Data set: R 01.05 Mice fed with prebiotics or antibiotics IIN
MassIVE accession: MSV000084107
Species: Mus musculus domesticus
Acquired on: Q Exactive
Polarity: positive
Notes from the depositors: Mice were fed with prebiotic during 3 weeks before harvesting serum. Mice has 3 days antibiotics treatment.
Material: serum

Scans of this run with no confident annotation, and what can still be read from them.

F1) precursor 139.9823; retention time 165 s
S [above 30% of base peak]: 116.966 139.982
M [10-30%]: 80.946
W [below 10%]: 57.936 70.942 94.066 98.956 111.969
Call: Likely inorganic or metal-containing ion. Confidence 0.80.

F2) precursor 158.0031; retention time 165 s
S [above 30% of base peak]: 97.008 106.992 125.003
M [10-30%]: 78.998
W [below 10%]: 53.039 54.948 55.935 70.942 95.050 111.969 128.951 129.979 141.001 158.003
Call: By mass alone: 53.039 C4H5+.

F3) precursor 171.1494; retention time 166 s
S [above 30% of base peak]: 55.055 [C4H7+] 72.045 [C3H6NO+ (loss of C6H13N)] 83.086 [C6H11+ (loss of C3H8N2O)] 89.072 [C3H9N2O+ (loss of C6H10)] 171.149 [C9H19N2O+ (precursor)]
M [10-30%]: 69.071 [C5H9+] 97.008 148.977
W [below 10%]: 55.019 [C3H3O+] 57.034 [C3H5O+] 57.071 [C4H9+] 67.055 [C5H7+] 71.050 [C4H7O+] 79.055 [C6H7+ (loss of C3H12N2O)] 81.070 [C6H9+ (loss of C3H10N2O)] 83.050 [C5H7O+ (loss of C4H12N2)] 85.029 93.070 [C7H9+ (loss of C2H10N2O)] 95.086 [C7H11+ (loss of C2H8N2O)] 97.065 [C6H9O+ (loss of C3H10N2)] 97.102 [C7H13+ (loss of C2H6N2O)] 107.086 [C8H11+ (loss of CH8N2O)] 107.951 111.044 111.081 [C7H11O+ (loss of C2H8N2)] 116.966 120.024 125.060 125.096 [C8H13O+ (loss of CH6N2)] 125.961 130.008 130.966 148.019 153.091 153.128
Call: Likely formula C9H18N2O ([M+H]+, ion C9H19N2O+). Confidence 0.90.
Ranked candidates for C9H18N2O [M+H]+: 3-Cyclohexyl-1,1-dimethylurea, CN(C)C(=O)NC1CCCCC1 (0.37); other (0.63)

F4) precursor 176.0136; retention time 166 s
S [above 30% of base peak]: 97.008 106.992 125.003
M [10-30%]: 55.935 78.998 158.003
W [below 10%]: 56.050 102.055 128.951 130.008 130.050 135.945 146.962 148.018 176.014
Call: Neutral losses: H2O to 158.003. By mass alone: 56.050 C3H6N+.

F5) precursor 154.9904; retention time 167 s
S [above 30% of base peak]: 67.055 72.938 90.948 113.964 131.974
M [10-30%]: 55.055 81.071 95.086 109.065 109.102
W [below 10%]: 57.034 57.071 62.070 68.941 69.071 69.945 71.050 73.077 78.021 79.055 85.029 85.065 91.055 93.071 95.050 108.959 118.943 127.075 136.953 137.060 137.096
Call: Probably not a sample metabolite as such: iron adduct ion, FeC4H7N2O+. Confidence 0.95.

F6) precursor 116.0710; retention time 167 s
S [above 30% of base peak]: 70.066 [C4H8N+ pyrrolinium (proline/pyrrolidine immonium)]
M [10-30%]: 88.076 [C4H10NO+ (loss of CO)] 116.071 [C5H10NO2+ (precursor)]
W [below 10%]: 71.050 74.061 74.938 93.037
Call: Likely Proline, O=C(O)C1CCCN1 (C5H9NO2, [M+H]+). Confidence 0.72.
Ranked candidates for C5H9NO2 [M+H]+: Proline, O=C(O)C1CCCN1 (0.72); other (0.28)

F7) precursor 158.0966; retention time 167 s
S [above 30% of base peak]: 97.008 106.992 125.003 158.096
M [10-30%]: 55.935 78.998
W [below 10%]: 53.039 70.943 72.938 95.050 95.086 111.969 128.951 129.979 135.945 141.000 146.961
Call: By mass alone: 53.039 C4H5+.

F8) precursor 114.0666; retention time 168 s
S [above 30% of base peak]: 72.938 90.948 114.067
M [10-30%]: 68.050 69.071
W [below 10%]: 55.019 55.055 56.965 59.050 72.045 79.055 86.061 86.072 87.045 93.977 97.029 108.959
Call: Ion formula probably C4H8N3O+.

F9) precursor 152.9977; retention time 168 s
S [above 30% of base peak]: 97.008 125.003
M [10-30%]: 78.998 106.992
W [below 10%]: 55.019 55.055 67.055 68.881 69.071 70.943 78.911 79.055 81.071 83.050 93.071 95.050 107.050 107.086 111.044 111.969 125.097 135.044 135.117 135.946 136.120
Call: Likely metal adduct ion. Confidence 0.77.

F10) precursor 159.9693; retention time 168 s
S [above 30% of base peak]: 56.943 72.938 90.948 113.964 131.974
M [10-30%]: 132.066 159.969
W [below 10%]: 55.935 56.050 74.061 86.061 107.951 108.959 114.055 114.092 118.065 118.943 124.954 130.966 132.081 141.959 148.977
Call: Likely inorganic or metal-containing ion. Confidence 0.80.

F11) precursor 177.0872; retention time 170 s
S [above 30% of base peak]: 55.935 56.050 [C3H6N+] 102.055 [C4H8NO2+ (loss of C2H5NO2)]
M [10-30%]: 72.938 128.951 135.945 146.961 177.088 [C6H13N2O4+ (precursor)]
W [below 10%]: 59.050 70.959 71.930 88.969 89.940 90.948 97.008 105.936 107.951 113.964 125.003 125.961 128.988 131.082 [C5H11N2O2+ (loss of CH2O2)] 131.974 153.938 153.956 158.961 160.075
Call: Tentatively Ethylenediaminediacetic acid, O=C(O)CNCCNCC(=O)O (C6H12N2O4, [M+H]+). Confidence 0.70.
Ranked candidates for C6H12N2O4 [M+H]+: Ethylenediaminediacetic acid, O=C(O)CNCCNCC(=O)O (0.70); 2-amino-4-(2-aminoacetyl)oxybutanoic acid, NCC(=O)OCCC(N)C(=O)O (0.05); other (0.25)

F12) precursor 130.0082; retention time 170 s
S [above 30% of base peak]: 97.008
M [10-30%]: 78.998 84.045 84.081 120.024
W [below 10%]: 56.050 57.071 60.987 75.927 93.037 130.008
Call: Probably not a sample metabolite as such: aluminium adduct ion, AlC3H5NO3+. Confidence 0.52.

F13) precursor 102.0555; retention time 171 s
S [above 30% of base peak]: 56.966 85.029 [C4H5O2+ (loss of NH3)]
M [10-30%]: 56.050 [C3H6N+ (loss of CH2O2)] 57.034 [C3H5O+ (loss of CH3NO)] 60.045 [C2H6NO+ (loss of C2H2O)] 74.061 [C3H8NO+ (loss of CO)] 84.045 [C4H6NO+ (loss of H2O)] 102.056 [C4H8NO2+ (precursor)]
W [below 10%]: 57.071 58.066 [C3H8N+ (loss of CO2)] 61.040 74.097 84.081 97.008
Call: Likely formula C4H7NO2 ([M+H]+, ion C4H8NO2+). Confidence 0.74.
Ranked candidates for C4H7NO2 [M+H]+: Acetoacetamide, CC(=O)CC(N)=O (0.27); other (0.73)

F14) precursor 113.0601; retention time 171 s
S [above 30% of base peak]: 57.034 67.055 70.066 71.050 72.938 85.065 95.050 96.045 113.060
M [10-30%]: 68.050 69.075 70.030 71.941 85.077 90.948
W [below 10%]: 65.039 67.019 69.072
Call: Neutral losses: H2O to 95.050, CO to 85.065, C2H2O to 71.050, CH2O2 to 67.055. By mass alone: 95.050 C6H7O+, 85.065 C5H9O+, 71.050 C4H7O+, 70.030 C3H4NO+, 67.055 C5H7+, 67.019 C4H3O+, 65.039 C5H5+, 57.034 C3H5O+.

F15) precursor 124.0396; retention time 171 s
S [above 30% of base peak]: 124.040 [C6H6NO2+ (precursor)]
M [10-30%]: 96.045 [C5H6NO+ (loss of CO)] 112.039
W [below 10%]: 97.066
Call: Ion formula probably C6H6NO2+. Confidence 0.68.

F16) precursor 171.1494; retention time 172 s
S [above 30% of base peak]: 55.055 [C4H7+] 72.045 [C3H6NO+ (loss of C6H13N)] 89.072 [C3H9N2O+ (loss of C6H10)] 171.149 [C9H19N2O+ (precursor)]
M [10-30%]: 69.071 [C5H9+] 83.086 [C6H11+ (loss of C3H8N2O)] 97.008 148.019
W [below 10%]: 55.019 [C3H3O+] 57.034 [C3H5O+] 57.071 [C4H9+] 67.055 [C5H7+] 71.050 [C4H7O+] 71.086 75.027 79.055 [C6H7+ (loss of C3H12N2O)] 81.071 [C6H9+ (loss of C3H10N2O)] 83.050 [C5H7O+ (loss of C4H12N2)] 85.029 93.037 93.070 [C7H9+ (loss of C2H10N2O)] 95.086 97.065 [C6H9O+ (loss of C3H10N2)] 107.086 [C8H11+ (loss of CH8N2O)] 107.847 107.951 109.959 111.045 111.081 120.024 125.060 125.096 [C8H13O+ (loss of CH6N2)] 130.009 130.966 148.977 153.091
Call: Likely formula C9H18N2O ([M+H]+, ion C9H19N2O+). Confidence 0.90.
Ranked candidates for C9H18N2O [M+H]+: 3-Cyclohexyl-1,1-dimethylurea, CN(C)C(=O)NC1CCCCC1 (0.37); other (0.63)
